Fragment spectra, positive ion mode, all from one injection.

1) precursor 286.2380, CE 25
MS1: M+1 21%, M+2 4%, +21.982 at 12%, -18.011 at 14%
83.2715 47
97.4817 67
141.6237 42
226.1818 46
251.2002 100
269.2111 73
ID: Best ion formula, uncertain: C16H32NO3+. Elutes at 1250 s.

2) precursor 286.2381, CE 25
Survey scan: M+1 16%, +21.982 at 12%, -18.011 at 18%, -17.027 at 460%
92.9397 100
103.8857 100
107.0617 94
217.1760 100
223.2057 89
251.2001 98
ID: Ion formula C16H32NO3+; adduct and structure open. A better scan would help confirm this. Much of the strong signal is not assigned to this ion. Elutes at 1260 s.

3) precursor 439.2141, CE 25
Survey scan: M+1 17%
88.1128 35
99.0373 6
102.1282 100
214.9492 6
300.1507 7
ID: Fragments with one fitting formula: 102.1282 C6H16N+, 88.1128 C5H14N+. Elutes at 1264 s.

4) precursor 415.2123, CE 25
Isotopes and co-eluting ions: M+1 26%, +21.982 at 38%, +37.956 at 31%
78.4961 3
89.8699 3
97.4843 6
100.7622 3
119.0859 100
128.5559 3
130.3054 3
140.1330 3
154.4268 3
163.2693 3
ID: Best ion formula, uncertain: C24H31O6+. Elutes at 1261 s.
Possible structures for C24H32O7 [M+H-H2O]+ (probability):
  Schizandrin, COc1cc2c(c(OC)c1OC)-c1c(cc(OC)c(OC)c1OC)CC(C)(O)C(C)C2: 0.34
  none of these: 0.66

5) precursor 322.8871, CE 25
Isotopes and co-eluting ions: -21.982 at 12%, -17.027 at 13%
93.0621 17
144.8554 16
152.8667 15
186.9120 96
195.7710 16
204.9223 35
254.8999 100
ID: Likely inorganic or metal-containing ion. Elutes at 1251 s.

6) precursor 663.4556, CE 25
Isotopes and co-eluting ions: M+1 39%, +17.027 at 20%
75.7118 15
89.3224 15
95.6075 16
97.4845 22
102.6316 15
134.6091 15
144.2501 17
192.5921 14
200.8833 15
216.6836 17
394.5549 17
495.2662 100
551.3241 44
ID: [M+H]+ of C42H63O4P; best candidate, uncertain: Tris(2,4-di-tert-butylphenyl)phosphate, CC(C)(C)c1ccc(OP(=O)(Oc2ccc(C(C)(C)C)cc2C(C)(C)C)Oc2ccc(C(C)(C)C)cc2C(C)(C)C)c(C(C)(C)C)c1. Much of the strong signal is not assigned to this ion. Elutes at 1265 s.

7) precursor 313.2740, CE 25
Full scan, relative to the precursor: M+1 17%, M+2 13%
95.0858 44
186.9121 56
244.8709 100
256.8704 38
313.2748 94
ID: Best ion formula, uncertain: C19H37O3+. Elutes at 1253 s.

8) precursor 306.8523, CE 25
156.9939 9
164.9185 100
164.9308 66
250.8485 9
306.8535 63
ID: Likely inorganic or metal-containing ion. The spectrum may be mixed. Elutes at 1249 s.

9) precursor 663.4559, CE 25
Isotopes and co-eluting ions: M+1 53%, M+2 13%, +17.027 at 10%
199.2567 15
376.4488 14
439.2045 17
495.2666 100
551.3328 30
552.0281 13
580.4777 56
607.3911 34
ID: Likely Tris(2,4-di-tert-butylphenyl)phosphate, CC(C)(C)c1ccc(OP(=O)(Oc2ccc(C(C)(C)C)cc2C(C)(C)C)Oc2ccc(C(C)(C)C)cc2C(C)(C)C)c(C(C)(C)C)c1 (C42H63O4P, [M+H]+). Class: Organic phosphoric acids and derivatives. Elutes at 1255 s.
Possible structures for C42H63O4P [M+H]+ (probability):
  Tris(2,4-di-tert-butylphenyl)phosphate, CC(C)(C)c1ccc(OP(=O)(Oc2ccc(C(C)(C)C)cc2C(C)(C)C)Oc2ccc(C(C)(C)C)cc2C(C)(C)C)c(C(C)(C)C)c1: 0.76
  tris(3,5-ditert-butylphenyl) phosphate, CC(C)(C)c1cc(OP(=O)(Oc2cc(C(C)(C)C)cc(C(C)(C)C)c2)Oc2cc(C(C)(C)C)cc(C(C)(C)C)c2)cc(C(C)(C)C)c1: 0.04
  none of these: 0.20

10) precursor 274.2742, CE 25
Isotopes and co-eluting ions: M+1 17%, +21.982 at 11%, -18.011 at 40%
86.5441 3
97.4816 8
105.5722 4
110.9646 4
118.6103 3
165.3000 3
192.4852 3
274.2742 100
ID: Best ion formula, uncertain: C16H36NO2+. A better scan would help confirm this. Elutes at 1259 s.

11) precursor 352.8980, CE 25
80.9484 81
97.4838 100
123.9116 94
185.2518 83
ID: Likely salt cluster ion: C4O4ClF6Na4+. A better scan would help confirm this. Elutes at 1248 s.

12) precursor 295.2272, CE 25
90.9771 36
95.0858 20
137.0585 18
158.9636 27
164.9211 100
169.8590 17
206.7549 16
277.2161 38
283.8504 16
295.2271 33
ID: Best ion formula, uncertain: C18H31O3+. Much of the strong signal is not assigned to this ion. The spectrum may be mixed. Elutes at 1244 s.

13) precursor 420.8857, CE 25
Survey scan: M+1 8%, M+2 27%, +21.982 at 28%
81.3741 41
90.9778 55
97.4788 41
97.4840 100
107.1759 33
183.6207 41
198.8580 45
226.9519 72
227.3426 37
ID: Likely inorganic or metal-containing ion. A better scan would help confirm this. Elutes at 1253 s.

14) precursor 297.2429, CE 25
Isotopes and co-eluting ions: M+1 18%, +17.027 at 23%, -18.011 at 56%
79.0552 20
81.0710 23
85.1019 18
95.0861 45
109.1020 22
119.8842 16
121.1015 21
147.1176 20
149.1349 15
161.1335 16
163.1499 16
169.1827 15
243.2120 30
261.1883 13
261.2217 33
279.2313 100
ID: Ion formula C18H33O3+; adduct and structure open. Elutes at 1261 s.

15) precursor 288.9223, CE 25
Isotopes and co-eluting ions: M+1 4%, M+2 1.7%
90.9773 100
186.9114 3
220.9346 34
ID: Likely inorganic or metal-containing ion. Elutes at 1251 s.

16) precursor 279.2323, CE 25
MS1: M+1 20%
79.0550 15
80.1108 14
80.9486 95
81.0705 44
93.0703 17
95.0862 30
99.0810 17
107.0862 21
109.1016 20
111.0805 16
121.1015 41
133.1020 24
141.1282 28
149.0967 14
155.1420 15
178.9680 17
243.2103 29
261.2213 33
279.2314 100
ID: Fragments with one fitting formula: 141.1282 C9H17O+, 133.1020 C10H13+, 121.1015 C9H13+, 109.1016 C8H13+, 107.0862 C8H11+, 99.0810 C6H11O+, 95.0862 C7H11+, 81.0705 C6H9+. Elutes at 1263 s.

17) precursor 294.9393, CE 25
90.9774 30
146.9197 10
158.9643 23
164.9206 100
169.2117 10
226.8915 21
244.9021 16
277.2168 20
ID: Likely inorganic or metal-containing ion. The spectrum may be mixed. Elutes at 1245 s.

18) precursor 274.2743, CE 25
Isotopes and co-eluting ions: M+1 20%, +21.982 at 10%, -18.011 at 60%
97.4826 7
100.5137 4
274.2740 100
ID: Best ion formula, uncertain: C16H36NO2+. A better scan would help confirm this. Elutes at 1251 s.

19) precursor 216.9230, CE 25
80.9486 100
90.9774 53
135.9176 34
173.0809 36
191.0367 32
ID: Likely inorganic or metal-containing ion. The spectrum may be mixed. Elutes at 1255 s.

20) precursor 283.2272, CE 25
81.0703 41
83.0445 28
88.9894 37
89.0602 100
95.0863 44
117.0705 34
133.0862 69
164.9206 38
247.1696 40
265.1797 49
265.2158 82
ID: C17H31O3+; most likely C17H30O3 as [M+H]+. No structure assigned. A better scan would help confirm this. The spectrum may be mixed. Elutes at 1265 s.

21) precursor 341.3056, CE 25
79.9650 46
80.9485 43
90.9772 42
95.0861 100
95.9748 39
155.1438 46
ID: Best ion formula, uncertain: C21H41O3+. The spectrum may be mixed. Elutes at 1265 s.

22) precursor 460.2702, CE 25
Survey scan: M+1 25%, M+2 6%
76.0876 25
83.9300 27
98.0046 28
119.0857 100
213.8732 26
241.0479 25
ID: Fragments with one fitting formula: 119.0857 C9H11+, 76.0876 C2H10N3+. Elutes at 1258 s.

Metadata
Organism: Homo sapiens
Mass spectrometer: Thermo Q Exactive Orbitrap
Extract: methanol-chloroform lipid extraction
Material: renal cancer cells
Method: positive ion mode
Strain: RCC4
Medium: DMEM with 10% fetal bovine serum
Genotype: STBD1 knockdown (shSTBD1)
Data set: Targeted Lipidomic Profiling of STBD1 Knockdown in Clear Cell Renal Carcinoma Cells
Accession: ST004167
